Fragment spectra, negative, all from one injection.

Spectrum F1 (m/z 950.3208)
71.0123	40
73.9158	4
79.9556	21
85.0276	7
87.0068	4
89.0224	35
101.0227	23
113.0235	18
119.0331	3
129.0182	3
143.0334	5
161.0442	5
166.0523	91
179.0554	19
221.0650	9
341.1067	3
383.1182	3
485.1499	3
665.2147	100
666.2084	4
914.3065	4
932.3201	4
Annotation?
Low-mass fragments fit 113.0235 C5H5O3-, 89.0224 C3H5O3-, 71.0123 C3H3O2-.

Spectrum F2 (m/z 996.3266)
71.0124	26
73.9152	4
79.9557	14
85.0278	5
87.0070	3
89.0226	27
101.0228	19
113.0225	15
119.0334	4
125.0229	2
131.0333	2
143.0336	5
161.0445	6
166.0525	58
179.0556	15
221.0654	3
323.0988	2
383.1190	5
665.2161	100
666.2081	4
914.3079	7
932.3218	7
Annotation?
Low-mass fragments fit 89.0226 C3H5O3-, 71.0124 C3H3O2-.

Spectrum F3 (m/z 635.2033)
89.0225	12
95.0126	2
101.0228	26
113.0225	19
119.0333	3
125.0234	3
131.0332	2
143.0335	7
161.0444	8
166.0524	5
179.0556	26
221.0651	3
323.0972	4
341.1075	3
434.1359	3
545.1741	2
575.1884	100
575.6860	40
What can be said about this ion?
Likely formula C23H40O20 ([M-H]-, ion C23H39O20-).

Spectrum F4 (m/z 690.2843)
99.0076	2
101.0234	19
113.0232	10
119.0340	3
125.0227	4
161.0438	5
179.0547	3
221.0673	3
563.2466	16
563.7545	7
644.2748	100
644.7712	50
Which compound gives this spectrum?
Precursor loses CH2O2 to 644.2748. Low-mass fragments fit 113.0232 C5H5O3-, 101.0234 C4H5O3-.

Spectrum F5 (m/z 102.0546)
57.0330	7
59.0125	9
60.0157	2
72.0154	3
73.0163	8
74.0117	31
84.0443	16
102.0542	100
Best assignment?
Precursor loses H2O to 84.0443, CH3NO to 57.0330. Low-mass fragments fit 59.0125 C2H3O2-, 57.0330 C3H5O-.

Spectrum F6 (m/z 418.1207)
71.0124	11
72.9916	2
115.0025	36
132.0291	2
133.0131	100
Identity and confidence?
Candidate ion formulas, none certain: C20H18F2N3O5- (score 0.09, explains 100%). Low-mass fragments fit 115.0025 C4H3O4-, 71.0124 C3H3O2-.

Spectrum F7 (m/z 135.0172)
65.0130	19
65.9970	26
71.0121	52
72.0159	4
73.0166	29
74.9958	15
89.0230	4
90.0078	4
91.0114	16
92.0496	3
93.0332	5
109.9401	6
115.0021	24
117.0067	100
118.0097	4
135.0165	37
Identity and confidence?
Precursor loses H2O to 117.0067, C2H4O2 to 74.9958. Low-mass fragments fit 71.0121 C3H3O2-.

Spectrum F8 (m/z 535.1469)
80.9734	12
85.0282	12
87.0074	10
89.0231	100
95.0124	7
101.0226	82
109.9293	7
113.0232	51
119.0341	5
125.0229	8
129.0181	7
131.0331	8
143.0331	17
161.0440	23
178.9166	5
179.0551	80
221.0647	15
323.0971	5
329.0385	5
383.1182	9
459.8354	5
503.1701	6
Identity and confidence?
Candidate ion formulas, none certain: C25H27O13- (score 0.61, explains 87%). Top candidate: [M-H]- of C25H28O13. Assuming C25H27O13-: assigned ions: 323.0971 C12H19O10-, 221.0647 C8H13O7-, 179.0551 C6H11O6-, 161.0440 C6H9O5-, 143.0331 C6H7O4-, 131.0331 C5H7O4-, 129.0181 C5H5O4-, 125.0229 C6H5O3-, 119.0341 C4H7O4-, 113.0232 C5H5O3-, 101.0226 C4H5O3-, 95.0124 C5H3O2-, 89.0231 C3H5O3-, 87.0074 C3H3O3-, 85.0282 C4H5O2-.

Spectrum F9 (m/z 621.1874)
87.0072	7	C3H3O3-
89.0228	59	C3H5O3-
91.0022	6	C2H3O4-
95.0122	8	C5H3O2-
97.0280	6	C5H5O2-
101.0232	78	C4H5O3-
113.0230	49	C5H5O3-
119.0340	8	C4H7O4-
125.0226	9	C6H5O3-
127.9379	6
129.0175	5	C5H5O4-
131.0341	7	C5H7O4-
143.0344	17	C6H7O4-
161.0434	20	C6H9O5-
179.0546	80	C6H11O6-
221.0669	11
323.0961	8	C12H19O10-
341.1051	7	C12H21O11-
383.1180	7	C14H23O12-
545.1691	5	C20H33O17-
575.1838	100
575.6816	39
What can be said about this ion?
Ion formula probably C22H37O20-. Confidence 0.81.

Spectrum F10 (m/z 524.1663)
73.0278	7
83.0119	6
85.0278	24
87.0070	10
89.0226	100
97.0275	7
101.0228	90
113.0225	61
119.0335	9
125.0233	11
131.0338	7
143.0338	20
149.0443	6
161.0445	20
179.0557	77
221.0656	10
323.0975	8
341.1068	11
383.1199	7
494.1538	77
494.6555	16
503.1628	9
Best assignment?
Precursor loses CH2O to 494.1538. Low-mass fragments fit 89.0226 C3H5O3-, 87.0070 C3H3O3-, 73.0278 C3H5O2-.

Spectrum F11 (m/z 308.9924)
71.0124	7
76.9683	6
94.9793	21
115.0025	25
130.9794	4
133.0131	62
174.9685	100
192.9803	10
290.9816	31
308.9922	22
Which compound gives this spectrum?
Low-mass fragments fit 115.0025 C4H3O4-, 71.0124 C3H3O2-.

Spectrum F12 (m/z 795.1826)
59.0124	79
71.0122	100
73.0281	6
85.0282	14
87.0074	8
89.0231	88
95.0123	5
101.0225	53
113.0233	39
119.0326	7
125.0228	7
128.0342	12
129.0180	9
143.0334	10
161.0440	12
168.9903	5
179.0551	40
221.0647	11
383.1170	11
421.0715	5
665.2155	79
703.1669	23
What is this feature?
Low-mass fragments fit 128.0342 C5H6NO3-, 113.0233 C5H5O3-, 89.0231 C3H5O3-, 87.0074 C3H3O3-, 73.0281 C3H5O2-, 71.0122 C3H3O2-, 59.0124 C2H3O2-.

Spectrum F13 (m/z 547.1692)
85.0277	15	C4H5O2-
87.0069	7	C3H3O3-
89.0226	100	C3H5O3-
95.0118	7	C5H3O2-
101.0229	87	C4H5O3-
109.9296	8
113.0225	56	C5H5O3-
119.0332	9	C4H7O4-
125.0232	8	C6H5O3-
131.0335	9	C5H7O4-
143.0337	18	C6H7O4-
149.0443	6	C5H9O5-
161.0444	28	C6H9O5-
179.0558	78	C6H11O6-
221.0653	6	C8H13O7-
262.0928	7
323.0981	7	C12H19O10-
341.1074	8	C12H21O11-
383.1193	4	C14H23O12-
494.1543	18
494.6533	7
545.1738	6
Which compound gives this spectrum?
Ion formula probably C23H31O15-. Confidence 0.65.

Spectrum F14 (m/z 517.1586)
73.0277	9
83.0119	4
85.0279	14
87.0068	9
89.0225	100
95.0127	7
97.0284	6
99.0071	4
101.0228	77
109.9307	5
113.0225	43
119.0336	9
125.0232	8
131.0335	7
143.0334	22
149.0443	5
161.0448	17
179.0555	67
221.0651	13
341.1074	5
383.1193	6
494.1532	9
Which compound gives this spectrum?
Candidate ion formulas, none certain: C22H29O14- (score 0.31, explains 94%). Low-mass fragments fit 89.0225 C3H5O3-, 87.0068 C3H3O3-, 73.0277 C3H5O2-.

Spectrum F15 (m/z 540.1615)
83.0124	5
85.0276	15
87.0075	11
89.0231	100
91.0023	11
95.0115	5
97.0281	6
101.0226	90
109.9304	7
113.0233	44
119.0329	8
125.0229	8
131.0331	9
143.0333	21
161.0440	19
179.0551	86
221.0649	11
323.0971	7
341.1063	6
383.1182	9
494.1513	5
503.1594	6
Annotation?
Low-mass fragments fit 113.0233 C5H5O3-, 89.0231 C3H5O3-, 87.0075 C3H3O3-.

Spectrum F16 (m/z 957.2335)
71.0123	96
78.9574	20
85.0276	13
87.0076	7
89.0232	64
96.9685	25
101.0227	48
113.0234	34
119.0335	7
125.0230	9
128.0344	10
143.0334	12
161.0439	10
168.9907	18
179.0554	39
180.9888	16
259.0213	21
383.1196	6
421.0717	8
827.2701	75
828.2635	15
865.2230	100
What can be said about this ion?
Low-mass fragments fit 128.0344 C5H6NO3-, 113.0234 C5H5O3-, 89.0232 C3H5O3-, 87.0076 C3H3O3-, 71.0123 C3H3O2-.

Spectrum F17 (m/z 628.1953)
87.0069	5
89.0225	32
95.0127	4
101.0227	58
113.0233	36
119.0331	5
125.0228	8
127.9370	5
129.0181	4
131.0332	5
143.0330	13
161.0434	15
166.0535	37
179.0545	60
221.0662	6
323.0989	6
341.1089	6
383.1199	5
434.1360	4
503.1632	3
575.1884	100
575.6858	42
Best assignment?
Low-mass fragments fit 113.0233 C5H5O3-, 89.0225 C3H5O3-, 87.0069 C3H3O3-.

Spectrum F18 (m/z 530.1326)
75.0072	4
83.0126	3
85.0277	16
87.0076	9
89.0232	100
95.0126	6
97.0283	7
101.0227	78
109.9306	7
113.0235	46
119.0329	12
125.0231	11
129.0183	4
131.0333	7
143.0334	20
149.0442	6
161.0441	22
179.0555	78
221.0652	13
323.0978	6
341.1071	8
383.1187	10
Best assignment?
Candidate ion formulas, none certain: C25H24NO12- (score 0.26, explains 97%); C17H30N3O12P2- (score 0.08, explains 100%). Low-mass fragments fit 113.0235 C5H5O3-, 89.0232 C3H5O3-, 87.0076 C3H3O3-.

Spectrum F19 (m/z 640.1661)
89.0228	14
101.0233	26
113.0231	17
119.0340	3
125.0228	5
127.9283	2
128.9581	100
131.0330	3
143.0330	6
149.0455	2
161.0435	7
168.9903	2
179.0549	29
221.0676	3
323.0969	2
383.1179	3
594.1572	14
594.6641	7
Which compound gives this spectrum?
Precursor loses CH2O2 to 594.1572. Low-mass fragments fit 113.0231 C5H5O3-, 101.0233 C4H5O3-, 89.0228 C3H5O3-.

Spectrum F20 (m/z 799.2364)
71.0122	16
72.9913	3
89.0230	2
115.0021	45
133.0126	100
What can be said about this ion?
Low-mass fragments fit 115.0021 C4H3O4-, 71.0122 C3H3O2-.

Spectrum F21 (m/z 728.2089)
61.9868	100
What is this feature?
Candidate ion formulas, none certain: C24H42NO24- (score 0.14, explains 100%).

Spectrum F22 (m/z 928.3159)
71.0121	56	C3H3O2-
72.9913	4	C2HO3-
78.9573	3
85.0282	8	C4H5O2-
87.0074	5	C3H3O3-
89.0229	46	C3H5O3-
91.9232	3
95.0122	4
101.0233	33	C4H5O3-
113.0231	23	C5H5O3-
119.0340	5	C4H7O4-
125.0229	4
129.0177	4
131.0345	3
143.0344	7	C6H7O4-
161.0437	7	C6H9O5-
179.0547	26	C6H11O6-
221.0670	5
341.1070	3
545.1688	4
827.2643	100	C30H51O26-
828.2791	5	C26H54NO28-
Identity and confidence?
Ion formula probably C34H58NO28-. Confidence 0.59.
